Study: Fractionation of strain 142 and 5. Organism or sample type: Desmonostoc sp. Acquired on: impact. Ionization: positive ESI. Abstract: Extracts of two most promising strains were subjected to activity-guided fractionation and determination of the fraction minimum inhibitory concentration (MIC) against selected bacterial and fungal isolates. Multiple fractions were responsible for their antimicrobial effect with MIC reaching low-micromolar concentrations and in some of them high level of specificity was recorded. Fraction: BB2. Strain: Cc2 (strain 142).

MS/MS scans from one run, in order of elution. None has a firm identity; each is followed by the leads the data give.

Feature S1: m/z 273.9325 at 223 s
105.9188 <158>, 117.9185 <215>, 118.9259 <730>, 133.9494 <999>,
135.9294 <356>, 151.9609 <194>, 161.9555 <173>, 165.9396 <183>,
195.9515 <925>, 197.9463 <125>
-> Reads as inorganic or metal-containing ion.

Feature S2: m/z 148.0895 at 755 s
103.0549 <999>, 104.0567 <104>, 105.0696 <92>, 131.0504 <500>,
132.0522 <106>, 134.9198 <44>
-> Ranked ion formulas (unconfirmed): C8H10N3+ (70% of fragment height).

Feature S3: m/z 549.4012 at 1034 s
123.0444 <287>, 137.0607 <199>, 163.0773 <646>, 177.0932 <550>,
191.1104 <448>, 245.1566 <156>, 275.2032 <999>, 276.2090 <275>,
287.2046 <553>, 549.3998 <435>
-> The ion at 275.2032 would be the monomer if this is a proton-bound dimer. Ranked ion formulas (unconfirmed): C33H57O4S+ (97% of fragment height).

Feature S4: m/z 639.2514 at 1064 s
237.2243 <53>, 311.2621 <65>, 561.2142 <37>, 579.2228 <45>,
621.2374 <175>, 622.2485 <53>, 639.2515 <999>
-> Ranked ion formulas (unconfirmed): C34H39O12+ (100% of fragment height). If right, neutral C34H38O12, [M+H]+. Under C34H39O12+: peaks explained: 621.2374 C34H37O11+, 579.2228 C32H35O10+, 561.2142 C32H33O9+, 237.2243 C16H29O+. Losses from the precursor: H2O to 621.2374.

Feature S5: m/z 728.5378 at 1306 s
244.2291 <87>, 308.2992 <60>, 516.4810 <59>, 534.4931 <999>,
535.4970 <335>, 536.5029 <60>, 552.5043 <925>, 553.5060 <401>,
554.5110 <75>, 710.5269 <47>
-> Ranked ion formulas (unconfirmed): C40H74NO10+ (94% of fragment height); C47H70NO5+ (94% of fragment height). If right, neutral C40H73NO10, [M+H]+. Under C40H74NO10+: fragment formulas: 710.5269 C40H72NO9+, 552.5043 C34H66NO4+, 534.4931 C34H64NO3+, 516.4810 C34H62NO2+, 308.2992 C20H38NO+, 244.2291 C14H30NO2+. Losses from the precursor: C6H8O6 to 552.5043.

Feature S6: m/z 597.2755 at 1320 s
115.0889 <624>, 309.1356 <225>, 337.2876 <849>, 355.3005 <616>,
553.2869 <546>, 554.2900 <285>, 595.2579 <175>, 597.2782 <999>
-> Losses from the precursor: CO2 to 553.2869. By mass alone: 115.0889 C5H11N2O+.

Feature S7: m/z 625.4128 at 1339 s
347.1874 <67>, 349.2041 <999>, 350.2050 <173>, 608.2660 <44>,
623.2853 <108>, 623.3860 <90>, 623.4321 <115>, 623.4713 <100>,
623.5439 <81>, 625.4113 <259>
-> Tentative composition C36H58NaO7+. Another ion of the same compound would help confirm this.

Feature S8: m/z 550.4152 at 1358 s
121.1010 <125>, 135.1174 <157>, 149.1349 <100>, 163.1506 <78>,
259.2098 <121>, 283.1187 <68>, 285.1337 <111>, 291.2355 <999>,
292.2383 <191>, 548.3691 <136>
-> By mass alone: 163.1506 C12H19+, 149.1349 C11H17+.
